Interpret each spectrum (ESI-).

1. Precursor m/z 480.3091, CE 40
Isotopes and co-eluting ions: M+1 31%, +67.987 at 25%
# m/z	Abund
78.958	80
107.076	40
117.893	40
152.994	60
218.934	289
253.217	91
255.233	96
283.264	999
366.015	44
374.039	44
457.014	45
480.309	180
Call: Likely the lipid LPE 18:0 (C23H48NO7P, [M-H]-). RT = 10.0 min.
Annotated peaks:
m/z 78.958 O3P-
m/z 152.994 C3H6O5P-
m/z 253.217 C16H29O2-
m/z 255.233 C16H31O2-
m/z 283.264 C18H35O2-
m/z 480.309 C23H47NO7P- precursor

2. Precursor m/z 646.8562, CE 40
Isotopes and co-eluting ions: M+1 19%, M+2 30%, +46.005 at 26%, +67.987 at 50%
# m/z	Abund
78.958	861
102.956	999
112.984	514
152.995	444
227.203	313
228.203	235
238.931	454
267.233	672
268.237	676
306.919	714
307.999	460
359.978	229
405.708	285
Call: Likely inorganic or metal-containing ion. A better scan would help confirm this. RT = 10.0 min

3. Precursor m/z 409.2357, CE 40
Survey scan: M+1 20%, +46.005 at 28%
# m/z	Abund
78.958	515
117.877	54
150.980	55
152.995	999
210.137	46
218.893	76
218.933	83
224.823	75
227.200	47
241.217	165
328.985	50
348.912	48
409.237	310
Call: Likely the lipid LPA 16:0 (C19H39O7P, [M-H]-). RT = 10.0 min.
Annotated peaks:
m/z 78.958 O3P-
m/z 150.980 C3H4O5P-
m/z 152.995 C3H6O5P-
m/z 227.200 C14H27O2-
m/z 241.217 C15H29O2-
m/z 409.237 C19H38O7P- precursor

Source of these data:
Species: Edwardsiella tarda
Acquired on: Agilent 6470A
Preparation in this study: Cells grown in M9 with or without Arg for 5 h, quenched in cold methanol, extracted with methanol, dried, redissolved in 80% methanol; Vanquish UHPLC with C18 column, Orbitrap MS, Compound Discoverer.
This injection: material: Bacterial cells; strain: ATCC 15947; time: 5 h; treatment: exogenous L-arginine; medium: M9 minimal medium
Study: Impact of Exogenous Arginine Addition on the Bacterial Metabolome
